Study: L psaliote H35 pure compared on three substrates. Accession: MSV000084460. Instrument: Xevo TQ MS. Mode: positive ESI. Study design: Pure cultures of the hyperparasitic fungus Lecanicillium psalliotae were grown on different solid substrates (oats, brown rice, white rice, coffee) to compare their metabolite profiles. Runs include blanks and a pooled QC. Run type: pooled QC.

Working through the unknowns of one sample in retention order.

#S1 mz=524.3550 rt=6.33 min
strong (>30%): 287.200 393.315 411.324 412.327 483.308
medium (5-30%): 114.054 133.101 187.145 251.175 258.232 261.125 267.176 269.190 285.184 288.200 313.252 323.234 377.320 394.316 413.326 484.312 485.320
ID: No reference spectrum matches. Formula: undetermined. Fragments with one fitting formula: 133.101 C10H13+.

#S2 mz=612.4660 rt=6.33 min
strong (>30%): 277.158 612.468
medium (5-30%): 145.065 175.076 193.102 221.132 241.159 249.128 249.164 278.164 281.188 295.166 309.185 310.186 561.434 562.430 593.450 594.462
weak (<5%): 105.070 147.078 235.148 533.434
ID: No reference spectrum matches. Formula: undetermined. Fragments with one fitting formula: 105.070 C8H9+.

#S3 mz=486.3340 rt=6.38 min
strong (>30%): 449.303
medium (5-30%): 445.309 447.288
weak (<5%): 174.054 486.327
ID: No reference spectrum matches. Candidate ion formulas, none certain: C28H44N3O4+ (50% of fragment height).

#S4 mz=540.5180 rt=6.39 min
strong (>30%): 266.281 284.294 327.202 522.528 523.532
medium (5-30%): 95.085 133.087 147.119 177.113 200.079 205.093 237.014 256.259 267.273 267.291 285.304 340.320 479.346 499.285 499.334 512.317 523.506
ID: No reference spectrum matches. Formula: undetermined. Fragments with one fitting formula: 95.085 C7H11+.

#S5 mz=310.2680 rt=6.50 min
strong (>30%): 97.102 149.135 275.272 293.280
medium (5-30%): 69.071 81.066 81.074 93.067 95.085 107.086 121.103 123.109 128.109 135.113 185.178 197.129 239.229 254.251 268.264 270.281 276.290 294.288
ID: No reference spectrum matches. Formula: undetermined. Fragments with one fitting formula: 107.086 C8H11+, 97.102 C7H13+, 95.085 C7H11+.

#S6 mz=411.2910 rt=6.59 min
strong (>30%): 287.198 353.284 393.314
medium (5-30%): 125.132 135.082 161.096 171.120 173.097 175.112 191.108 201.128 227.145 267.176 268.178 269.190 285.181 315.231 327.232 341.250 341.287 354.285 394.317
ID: Best ion formula, uncertain: C27H39O3+.

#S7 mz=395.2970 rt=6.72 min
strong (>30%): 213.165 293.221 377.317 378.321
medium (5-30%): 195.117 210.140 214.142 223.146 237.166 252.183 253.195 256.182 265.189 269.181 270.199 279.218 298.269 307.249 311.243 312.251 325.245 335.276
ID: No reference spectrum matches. Formula: undetermined. Neutral losses: C2H4O2 to 335.276.

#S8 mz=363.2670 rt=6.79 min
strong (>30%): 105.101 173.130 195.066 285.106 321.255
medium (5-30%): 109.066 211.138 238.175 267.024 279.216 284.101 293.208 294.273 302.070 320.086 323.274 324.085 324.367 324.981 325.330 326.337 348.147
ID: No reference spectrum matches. Formula: undetermined. Neutral losses: C2H2O to 321.255. Fragments with one fitting formula: 109.066 C7H9O+.

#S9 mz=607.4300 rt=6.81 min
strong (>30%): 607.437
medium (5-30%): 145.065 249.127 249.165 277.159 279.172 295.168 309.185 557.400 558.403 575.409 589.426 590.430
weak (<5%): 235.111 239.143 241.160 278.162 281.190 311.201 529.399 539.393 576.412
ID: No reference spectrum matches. Formula: undetermined.

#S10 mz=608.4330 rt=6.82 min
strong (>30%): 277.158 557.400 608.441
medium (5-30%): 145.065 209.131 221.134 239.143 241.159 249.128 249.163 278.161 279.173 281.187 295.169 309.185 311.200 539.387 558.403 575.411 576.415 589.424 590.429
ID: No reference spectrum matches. Formula: undetermined.

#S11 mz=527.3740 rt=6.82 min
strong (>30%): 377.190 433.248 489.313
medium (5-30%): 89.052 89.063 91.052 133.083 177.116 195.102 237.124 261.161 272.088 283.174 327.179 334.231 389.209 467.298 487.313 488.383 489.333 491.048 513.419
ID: Best ion formula, uncertain: C33H51O5+. The call may need more than this one scan.

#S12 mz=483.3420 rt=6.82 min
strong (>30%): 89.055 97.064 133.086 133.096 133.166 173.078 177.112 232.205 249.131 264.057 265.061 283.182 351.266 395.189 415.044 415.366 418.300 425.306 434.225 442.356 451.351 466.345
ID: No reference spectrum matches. Formula: undetermined. Fragments with one fitting formula: 133.086 C6H13O3+. Often a marker: 133.086 (polyethylene glycol unit); isomers are possible.

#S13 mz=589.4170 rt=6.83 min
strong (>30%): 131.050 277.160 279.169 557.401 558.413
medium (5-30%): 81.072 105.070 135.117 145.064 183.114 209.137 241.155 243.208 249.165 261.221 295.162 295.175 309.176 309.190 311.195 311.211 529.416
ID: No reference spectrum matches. Formula: undetermined. Fragments with one fitting formula: 135.117 C10H15+, 105.070 C8H9+.

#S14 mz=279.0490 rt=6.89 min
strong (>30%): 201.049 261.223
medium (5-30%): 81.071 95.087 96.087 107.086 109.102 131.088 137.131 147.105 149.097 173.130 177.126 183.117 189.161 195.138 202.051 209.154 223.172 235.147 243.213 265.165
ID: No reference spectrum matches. Formula: undetermined.

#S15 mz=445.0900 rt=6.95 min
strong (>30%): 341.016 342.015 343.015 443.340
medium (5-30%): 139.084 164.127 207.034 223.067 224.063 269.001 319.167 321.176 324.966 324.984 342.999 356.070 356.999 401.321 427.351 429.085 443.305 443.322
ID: Reads as siloxane background ion. This scan alone may not settle the call.

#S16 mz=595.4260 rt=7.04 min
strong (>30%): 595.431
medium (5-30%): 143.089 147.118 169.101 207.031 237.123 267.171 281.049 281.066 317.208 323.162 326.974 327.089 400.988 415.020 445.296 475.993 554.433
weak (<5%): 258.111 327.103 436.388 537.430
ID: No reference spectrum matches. Formula: undetermined. Fragments with one fitting formula: 169.101 C13H13+, 147.118 C11H15+.

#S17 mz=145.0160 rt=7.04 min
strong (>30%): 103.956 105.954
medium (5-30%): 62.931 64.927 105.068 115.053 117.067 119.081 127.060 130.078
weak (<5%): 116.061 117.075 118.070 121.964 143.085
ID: Reads as inorganic or metal-containing ion.

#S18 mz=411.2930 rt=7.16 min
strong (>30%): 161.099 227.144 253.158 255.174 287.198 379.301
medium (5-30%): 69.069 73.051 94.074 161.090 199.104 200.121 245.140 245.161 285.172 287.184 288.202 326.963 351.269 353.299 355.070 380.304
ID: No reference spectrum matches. Formula: undetermined.

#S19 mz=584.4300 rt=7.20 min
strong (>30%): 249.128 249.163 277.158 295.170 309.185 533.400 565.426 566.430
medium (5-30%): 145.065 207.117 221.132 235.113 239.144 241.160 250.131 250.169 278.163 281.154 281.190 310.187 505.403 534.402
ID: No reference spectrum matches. Formula: undetermined.

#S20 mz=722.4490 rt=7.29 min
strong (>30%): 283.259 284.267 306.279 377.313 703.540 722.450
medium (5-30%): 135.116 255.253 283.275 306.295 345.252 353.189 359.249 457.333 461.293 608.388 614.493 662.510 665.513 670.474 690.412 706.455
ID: Best ion formula, uncertain: C38H61N5NaO7+. This scan alone may not settle the call.

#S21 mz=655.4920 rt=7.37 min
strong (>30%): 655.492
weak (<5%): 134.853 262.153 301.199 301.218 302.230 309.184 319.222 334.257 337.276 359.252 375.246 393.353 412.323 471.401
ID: Best ion formula, uncertain: C39H68NaO6+. This scan alone may not settle the call.

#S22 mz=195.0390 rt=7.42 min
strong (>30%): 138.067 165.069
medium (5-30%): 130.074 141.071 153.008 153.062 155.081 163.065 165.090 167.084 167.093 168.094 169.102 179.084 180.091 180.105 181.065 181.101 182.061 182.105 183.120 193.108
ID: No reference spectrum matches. Formula: undetermined.
